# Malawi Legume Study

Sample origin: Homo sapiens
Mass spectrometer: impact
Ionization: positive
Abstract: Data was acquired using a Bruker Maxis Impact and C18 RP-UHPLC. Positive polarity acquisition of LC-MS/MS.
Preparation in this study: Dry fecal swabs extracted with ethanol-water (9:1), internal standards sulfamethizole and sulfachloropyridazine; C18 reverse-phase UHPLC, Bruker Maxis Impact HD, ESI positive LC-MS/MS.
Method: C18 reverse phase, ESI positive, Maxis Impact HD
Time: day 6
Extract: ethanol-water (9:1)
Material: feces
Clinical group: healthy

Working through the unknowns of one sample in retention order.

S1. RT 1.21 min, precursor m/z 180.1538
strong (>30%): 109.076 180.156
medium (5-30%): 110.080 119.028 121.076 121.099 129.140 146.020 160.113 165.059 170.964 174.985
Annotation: Formula: undetermined. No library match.

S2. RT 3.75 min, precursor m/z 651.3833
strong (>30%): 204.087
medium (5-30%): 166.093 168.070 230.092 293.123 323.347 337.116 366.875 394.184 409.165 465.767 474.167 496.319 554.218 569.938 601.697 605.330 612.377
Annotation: Tentative composition C34H55N2O10+. A better scan would help confirm this.
Peak assignments: 612.377: C32H54NO10+ loss of C2HN; 605.330: C33H49O10+ loss of CH6N2; 293.123: C12H21O8+; 204.087: C8H14NO5+

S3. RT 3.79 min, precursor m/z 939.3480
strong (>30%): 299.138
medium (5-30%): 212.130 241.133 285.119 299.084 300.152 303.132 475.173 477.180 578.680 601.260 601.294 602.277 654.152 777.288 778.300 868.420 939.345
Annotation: Tentative composition C45H55N4O18+.
Peak assignments: 939.345: C45H55N4O18+ precursor; 299.138: C17H19N2O3+; 241.133: C15H17N2O+

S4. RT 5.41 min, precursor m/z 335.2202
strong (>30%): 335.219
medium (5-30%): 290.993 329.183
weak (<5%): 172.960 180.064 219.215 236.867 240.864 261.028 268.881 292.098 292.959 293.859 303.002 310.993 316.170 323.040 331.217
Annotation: Tentative composition C18H32NaO4+. Another ion of the same compound would help confirm this.

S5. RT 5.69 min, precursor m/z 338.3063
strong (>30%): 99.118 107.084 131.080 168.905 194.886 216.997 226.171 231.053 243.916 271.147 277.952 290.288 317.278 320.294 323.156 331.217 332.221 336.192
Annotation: Composition C21H40NO2+; not identified further.
